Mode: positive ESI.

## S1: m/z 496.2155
109.0643(330) C7H9O+
135.0801(402) C9H11O+
151.0748(319) C9H11O2+
161.0954(340) C11H13O+
163.0750(356) C10H11O2+
177.0903(334) C11H13O2+
205.0853(330) C12H13O3+
207.1005(355) C12H15O3+
383.1469(361) C22H23O6+
401.1556(401)
415.1689(537)
425.1927(318)
433.1826(387) C23H29O8+ (loss of CH5NO2)
443.1653(484)
443.2096(387)
461.1711(999)
461.2243(359)
496.2130(395) precursor
-> Likely formula C24H30O10 ([M+NH4]+, ion C24H34NO10+). Estimated probability 0.92. RT = 6.2 min

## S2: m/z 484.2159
99.0435(264) C5H7O2+
123.0800(277) C8H11O+
139.0752(255) C8H11O2+
163.0748(261) C10H11O2+
173.0954(264) C12H13O+
201.0898(253) C13H13O2+
271.1311(288) C17H19O3+
281.1157(305)
283.1306(290)
299.1277(547)
327.1217(771)
371.1470(257) C21H23O6+
389.1576(287) C21H25O7+ (loss of C2H9NO3)
403.1725(535) C22H27O7+ (loss of CH7NO3)
417.1498(333)
431.1593(459)
449.1778(999) C23H29O9+ (loss of H2O + NH3)
467.1953(363)
-> The ion is C23H34NO10+. This scan alone may not settle the call. Estimated probability 0.97. RT = 6.2 min

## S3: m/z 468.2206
109.0645(283) C7H9O+
135.0797(344) C9H11O+
149.0955(297) C10H13O+
161.0955(294) C11H13O+
173.0951(321) C12H13O+
215.1056(288) C14H15O2+
229.1209(301) C15H17O2+
327.1575(378) C20H23O4+
355.1526(471) C21H23O5+
359.1474(337) C20H23O6+
373.1252(324) C20H21O7+ (loss of C3H13NO2)
373.1640(516) C21H25O6+ (loss of C2H9NO3)
387.1803(631) C22H27O6+ (loss of CH7NO3)
405.1933(544)
415.1697(762)
433.1412(448)
433.1885(999)
451.1569(505)
-> Likely formula C23H30O9 ([M+NH4]+, ion C23H34NO9+). Estimated probability 0.91. RT = 6.3 min

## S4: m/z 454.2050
109.0644(226) C7H9O+
173.0954(271) C12H13O+
191.1063(237) C12H15O2+
323.1260(233) C20H19O4+
327.1572(278) C20H23O4+
341.1364(278) C20H21O5+
355.1519(253) C21H23O5+ (loss of CH9NO4)
359.1469(399) C20H23O6+ (loss of C2H9NO3)
373.1628(424) C21H25O6+ (loss of CH7NO3)
373.2006(244)
377.1577(367) C20H25O7+ (loss of C2H7NO2)
391.1724(524) C21H27O7+ (loss of CH5NO2)
401.1505(512)
401.2045(388) C19H31NO8+•
405.1536(319) C21H25O8+ (loss of CH7NO)
419.1658(999)
419.2094(285)
437.1818(345)
-> The ion is C22H32NO9+. Estimated probability 1.00. RT = 6.3 min

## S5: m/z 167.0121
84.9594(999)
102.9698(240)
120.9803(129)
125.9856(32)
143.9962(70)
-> Likely inorganic or metal-containing ion. Estimated probability 0.80. RT = 6.3 min

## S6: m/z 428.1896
117.0541(355) C5H9O3+
287.1262(445) C17H19O4+
305.1367(328) C17H21O5+
315.1203(387) C18H19O5+
315.1578(344) C19H23O4+
329.1736(309)
333.1326(450) C18H21O6+ (loss of C2H9NO3)
347.1478(555) C19H23O6+ (loss of CH7NO3)
347.1845(310)
351.1425(403) C18H23O7+ (loss of C2H7NO2)
361.1266(354) C19H21O7+ (loss of CH9NO2)
365.1577(619) C19H25O7+ (loss of CH5NO2)
375.1385(387)
375.1819(491)
379.1352(407)
393.1485(999)
393.1986(513)
411.1628(539) C20H27O9+ (loss of NH3)
-> Likely formula C20H26O9 ([M+NH4]+, ion C20H30NO9+). Estimated probability 0.92. RT = 6.4 min

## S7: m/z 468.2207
119.0850(251) C9H11+
123.0798(249) C8H11O+
135.0798(240) C9H11O+
149.0591(242) C9H9O2+
177.0904(241) C11H13O2+
203.1059(317) C13H15O2+
271.1324(243) C17H19O3+
309.1461(258) C20H21O3+
327.1575(265) C20H23O4+
355.1528(270) C21H23O5+
373.1656(394)
387.1791(481) C22H27O6+ (loss of CH7NO3)
401.1573(277) C22H25O7+ (loss of CH9NO2)
405.1897(267) C22H29O7+ (loss of CH5NO2)
415.1713(435)
433.1407(358)
433.1879(999)
451.1982(261)
-> Likely formula C23H30O9 ([M+NH4]+, ion C23H34NO9+). Estimated probability 0.91. RT = 6.4 min

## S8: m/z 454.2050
109.0643(234) C7H9O+
119.0852(248) C9H11+
133.1006(229) C10H13+
135.0797(274) C9H11O+
317.1368(247) C18H21O5+
341.1368(289) C20H21O5+
355.1518(255) C21H23O5+ (loss of CH9NO4)
355.1892(321)
359.1473(444) C20H23O6+ (loss of C2H9NO3)
373.1624(433) C21H25O6+ (loss of CH7NO3)
387.1411(348) C21H23O7+ (loss of CH9NO2)
391.1745(303) C21H27O7+ (loss of CH5NO2)
401.1503(372)
401.2007(509)
405.1553(323)
419.1650(999)
419.2084(289)
437.1800(461) C22H29O9+ (loss of NH3)
-> Likely formula C22H28O9 ([M+NH4]+, ion C22H32NO9+). Estimated probability 0.95. RT = 6.4 min

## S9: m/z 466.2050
123.0800(301) C8H11O+
139.0747(276) C8H11O2+
161.0954(316) C11H13O+
325.1426(277) C20H21O4+
339.1571(298) C21H23O4+
353.1353(296) C21H21O5+
353.1731(294) C22H25O4+
357.1689(262) C21H25O5+
367.1509(352) C22H23O5+ (loss of CH9NO4)
367.1906(277)
371.1451(450)
385.1614(371) C22H25O6+ (loss of CH7NO3)
403.1730(640) C22H27O7+ (loss of CH5NO2)
413.1477(411)
413.2015(471) C20H31NO8+•
431.1604(999)
431.2106(485)
449.1741(719)
-> The ion is C23H32NO9+. Estimated probability 0.98. RT = 6.4 min

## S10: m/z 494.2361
123.0799(340) C8H11O+
133.1007(393) C10H13+
135.0801(347) C9H11O+
149.0955(284) C10H13O+
163.0747(305) C10H11O2+
165.0905(300) C10H13O2+
177.0539(336) C10H9O3+
177.0904(324) C11H13O2+
189.0905(377) C12H13O2+
201.0900(302) C13H13O2+
203.1059(315) C13H15O2+
205.0853(286) C12H13O3+
413.1972(473)
431.2047(360) C24H31O7+ (loss of CH5NO2)
441.1873(473) C25H29O7+ (loss of 2 H2O + NH3)
459.2041(999)
477.2181(298)
494.2384(281) precursor
-> Tentative composition C25H36NO9+. Estimated probability 0.54. RT = 6.4 min

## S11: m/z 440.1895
271.1313(274) C17H19O3+
285.1475(282) C18H21O3+
299.1266(282) C18H19O4+
341.1737(279)
345.1324(463) C19H21O6+ (loss of C2H9NO3)
345.1684(285) C20H25O5+ (loss of CH5NO4)
359.1465(267) C20H23O6+ (loss of CH7NO3)
359.1858(482)
363.1416(308) C19H23O7+ (loss of C2H7NO2)
373.1232(467)
373.1683(331)
377.1560(378)
387.1335(309)
387.1802(655)
391.1340(530)
405.1444(999)
405.1985(717)
423.1570(588)
-> Likely formula C21H26O9 ([M+NH4]+, ion C21H30NO9+). This scan alone may not settle the call. Estimated probability 0.91. RT = 6.4 min

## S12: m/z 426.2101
271.1320(360)
285.1469(430) C18H21O3+
313.1414(420) C19H21O4+
317.1367(299) C18H21O5+
327.1570(321) C20H23O4+ (loss of CH9NO4)
331.1152(295) C18H19O6+ (loss of C3H13NO2)
331.1527(453) C19H23O5+ (loss of C2H9NO3)
345.1308(383) C19H21O6+ (loss of C2H11NO2)
345.1686(451) C20H25O5+ (loss of CH7NO3)
359.1472(394) C20H23O6+ (loss of CH9NO2)
363.1386(358)
363.1797(435) C20H27O6+ (loss of CH5NO2)
373.1631(658) C21H25O6+ (loss of 2 H2O + NH3)
377.1575(295) C20H25O7+ (loss of CH7NO)
391.1265(575)
391.1752(999) C21H27O7+ (loss of H2O + NH3)
409.1365(337)
409.1924(496)
-> Likely formula C21H28O8 ([M+NH4]+, ion C21H32NO8+). Estimated probability 0.90. RT = 6.5 min

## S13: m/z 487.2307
109.0644(300) C7H9O+
121.0643(261) C8H9O+
135.0802(248) C9H11O+
149.0956(275) C10H13O+
159.1158(151) C12H15+
169.1006(540) C13H13+
173.0957(348) C12H13O+
181.1003(266) C14H13+
187.1109(238) C13H15O+
189.0900(239) C12H13O2+
197.0951(236) C14H13O+
201.0898(256) C13H13O2+
205.1222(295) C13H17O2+
215.1063(476) C14H15O2+
219.1006(237) C13H15O3+
451.2100(400) C27H31O6+ (loss of 2 H2O)
469.2249(999)
487.2317(764) precursor
-> Tentative composition C27H35O8+. Estimated probability 0.79. RT = 6.5 min

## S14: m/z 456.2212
103.0386(275) C4H7O3+
189.0905(339) C12H13O2+
315.1202(356)
329.1365(259) C19H21O5+
343.1544(288)
357.1680(420) C21H25O5+ (loss of CH9NO4)
361.1239(322)
361.1660(353)
375.1804(339)
379.1378(334) C19H23O8+ (loss of C3H11NO)
393.1457(344)
393.1977(299)
403.1726(760) C22H27O7+ (loss of 2 H2O + NH3)
407.1322(269)
421.1407(261)
421.1887(999)
439.1987(265)
456.2154(258)
-> Tentative composition C22H34NO9+. Estimated probability 0.57. RT = 6.5 min

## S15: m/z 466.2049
165.0909(309) C10H13O2+
189.0903(309) C12H13O2+
297.1460(280) C19H21O3+
311.1625(289) C20H23O3+
325.1414(373) C20H21O4+
353.1738(339) C22H25O4+
357.1687(313) C21H25O5+
367.1888(338)
371.1469(572) C21H23O6+ (loss of C2H9NO3)
385.1611(630)
385.2006(340)
403.1692(510)
413.1482(560)
413.1955(400)
417.1519(305) C22H25O8+ (loss of CH7NO)
431.1598(999)
431.2175(532)
449.1719(508)
-> Likely formula C23H28O9 ([M+NH4]+, ion C23H32NO9+). Estimated probability 0.91. RT = 6.5 min

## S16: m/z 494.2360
109.0643(162) C7H9O+
123.0799(184) C8H11O+
161.0955(191) C11H13O+
177.0909(148) C11H13O2+
189.0906(173) C12H13O2+
191.1057(144) C12H15O2+
367.1894(179) C23H27O4+
371.1847(217) C22H27O5+
385.1634(380) C22H25O6+
395.1786(229)
397.1985(205) C24H29O5+ (loss of CH7NO4)
399.1796(159) C23H27O6+ (loss of C2H9NO3)
413.1960(290) C24H29O6+ (loss of CH7NO3)
431.1682(175) C23H27O8+ (loss of C2H9NO)
441.1900(985) C25H29O7+ (loss of 2 H2O + NH3)
459.2034(999)
477.2150(301)
494.2386(146) precursor
-> Tentative composition C25H36NO9+. Estimated probability 0.81. RT = 6.5 min

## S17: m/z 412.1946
215.1069(220)
243.1369(241) C16H19O2+
257.1158(208)
271.1314(301) C17H19O3+
289.1414(322) C17H21O4+
299.1259(228) C18H19O4+
317.1365(375) C18H21O5+ (loss of C2H9NO3)
331.1523(443) C19H23O5+ (loss of CH7NO3)
335.1478(363) C18H23O6+ (loss of C2H7NO2)
345.1316(349) C19H21O6+ (loss of CH9NO2)
349.1631(428) C19H25O6+ (loss of CH5NO2)
359.1465(383) C20H23O6+ (loss of 2 H2O + NH3)
359.1845(275)
363.1421(300) C19H23O7+ (loss of CH7NO)
377.1573(999) C20H25O7+ (loss of H2O + NH3)
377.1961(309)
394.1686(207)
395.1708(564)
-> Likely formula C20H26O8 ([M+NH4]+, ion C20H30NO8+). This scan alone may not settle the call. Estimated probability 0.92. RT = 6.5 min

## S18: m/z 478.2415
119.0852(145) C9H11+
161.0956(172) C11H13O+
173.0953(162) C12H13O+
191.0695(143) C11H11O3+
199.0741(191) C13H11O2+
201.0901(152) C13H13O2+
217.0851(146) C13H13O3+
219.1008(167) C13H15O3+
263.0903(999) C14H15O5+
337.1788(242) C22H25O3+
351.1945(230) C23H27O3+
369.2048(152) C23H29O4+
379.1891(373) C24H27O4+ (loss of CH9NO4)
397.2025(382)
425.1953(243) C25H29O6+ (loss of 2 H2O + NH3)
443.1613(175)
443.2130(310)
461.2213(324)
-> Tentative composition C25H36NO8+. Estimated probability 0.81. RT = 6.5 min

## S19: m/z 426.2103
163.0748(245) C10H11O2+
217.1216(244) C14H17O2+
285.1469(305) C18H21O3+
313.1417(330) C19H21O4+
331.1155(335) C18H19O6+ (loss of C3H13NO2)
331.1524(458) C19H23O5+ (loss of C2H9NO3)
345.1316(259) C19H21O6+ (loss of C2H11NO2)
345.1685(479) C20H25O5+ (loss of CH7NO3)
359.1476(357) C20H23O6+ (loss of CH9NO2)
363.1419(408) C19H23O7+ (loss of C2H9NO)
363.1794(380) C20H27O6+ (loss of CH5NO2)
373.1631(490) C21H25O6+ (loss of 2 H2O + NH3)
377.1209(256)
377.1592(264) C20H25O7+ (loss of CH7NO)
391.1348(516)
391.1758(999)
409.1363(345)
409.1907(406)
-> Likely formula C21H28O8 ([M+NH4]+, ion C21H32NO8+). Class: Prenol lipids. Estimated probability 0.94. RT = 6.6 min

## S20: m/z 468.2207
109.0643(295) C7H9O+
139.0749(283) C8H11O2+
175.1109(272) C12H15O+
229.1214(279) C15H17O2+
299.1262(309)
327.1216(311)
327.1576(419) C20H23O4+
355.1517(779) C21H23O5+
369.1690(319) C22H25O5+ (loss of CH9NO4)
373.1652(551)
387.1792(470) C22H27O6+ (loss of CH7NO3)
401.1562(382) C22H25O7+ (loss of CH9NO2)
405.1911(278)
415.1687(482)
433.1390(282)
433.1867(999)
451.1533(300)
451.2065(374)
-> Likely formula C23H30O9 ([M+NH4]+, ion C23H34NO9+). Estimated probability 0.96. RT = 6.6 min

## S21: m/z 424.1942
229.0855(257) C14H13O3+
239.1057(371)
253.1207(308)
255.1370(240) C17H19O2+
281.1164(677) C18H17O3+
299.1262(999) C18H19O4+
301.1411(263) C18H21O4+
327.1212(669) C19H19O5+ (loss of C2H11NO3)
329.1369(351) C19H21O5+ (loss of C2H9NO3)
343.1526(386) C20H23O5+ (loss of CH7NO3)
343.1899(324)
359.1472(416) C20H23O6+ (loss of CH7NO2)
361.1628(476) C20H25O6+ (loss of CH5NO2)
371.1457(278) C21H23O6+ (loss of 2 H2O + NH3)
371.1864(355)
389.1541(731)
389.2026(431)
407.1639(659)
-> Likely formula C21H26O8 ([M+NH4]+, ion C21H30NO8+). Estimated probability 0.77. RT = 6.6 min

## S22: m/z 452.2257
123.0801(247) C8H11O+
161.0954(232) C11H13O+
297.1476(289)
329.1360(225)
339.1577(306) C21H23O4+
353.1730(213) C22H25O4+ (loss of CH9NO4)
357.1314(228) C20H21O6+ (loss of C3H13NO2)
357.1684(379) C21H25O5+ (loss of C2H9NO3)
371.1453(224)
371.1854(426) C22H27O5+ (loss of CH7NO3)
375.1421(219) C20H23O7+ (loss of C3H11NO)
389.1501(376)
389.2027(353) C18H31NO8+•
399.1780(561) C23H27O6+ (loss of 2 H2O + NH3)
417.1483(339)
417.1932(999)
435.1575(279)
435.2079(403)
-> The ion is C23H34NO8+. Estimated probability 0.99. RT = 6.6 min

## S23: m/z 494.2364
109.0644(359) C7H9O+
123.0798(287) C8H11O+
133.1005(240) C10H13+
135.0797(254) C9H11O+
151.0747(250) C9H11O2+
159.0798(243) C11H11O+
163.0749(273) C10H11O2+
173.0952(273) C12H13O+
177.0904(323) C11H13O2+
189.0898(293) C12H13O2+
381.1666(234) C23H25O5+
395.1811(256)
399.1790(344) C23H27O6+ (loss of C2H9NO3)
413.1962(435)
431.2064(328) C24H31O7+ (loss of CH5NO2)
441.1869(544)
459.2025(999)
477.2130(404)
-> Likely formula C25H32O9 ([M+NH4]+, ion C25H36NO9+). Estimated probability 0.91. RT = 6.6 min

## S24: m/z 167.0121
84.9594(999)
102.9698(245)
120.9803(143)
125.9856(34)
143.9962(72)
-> Likely inorganic or metal-containing ion. Estimated probability 0.80. RT = 6.7 min

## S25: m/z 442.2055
101.0594(173) C5H9O2+
201.0901(165) C13H13O2+
301.1414(252) C18H21O4+
311.1259(296) C19H19O4+
329.1368(470) C19H21O5+
333.1320(180) C18H21O6+
343.1520(200) C20H23O5+ (loss of CH9NO4)
347.1466(370) C19H23O6+ (loss of C2H9NO3)
357.1318(185) C20H21O6+ (loss of CH11NO3)
361.1625(517) C20H25O6+ (loss of CH7NO3)
365.1573(164) C19H25O7+ (loss of C2H7NO2)
375.1415(340) C20H23O7+ (loss of CH9NO2)
379.1774(252)
389.1516(307)
389.1946(189)
393.1540(285) C20H25O8+ (loss of CH7NO)
407.1662(999)
425.1804(252) C21H29O9+ (loss of NH3)
-> Likely formula C21H28O9 ([M+NH4]+, ion C21H32NO9+). Estimated probability 0.92. RT = 6.7 min

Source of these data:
Source given for the study: environmental samples
Mass spectrometer: Q Exactive
Study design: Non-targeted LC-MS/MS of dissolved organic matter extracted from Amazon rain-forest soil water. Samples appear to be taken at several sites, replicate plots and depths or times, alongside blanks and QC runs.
Run details: material: soil dissolved organic matter; setting: Amazon rain-forest soil; extract: solid phase extraction (PPL), methanol; method: C18 reverse phase, positive mode, Q Exactive
Project: Soil DOM
Keywords: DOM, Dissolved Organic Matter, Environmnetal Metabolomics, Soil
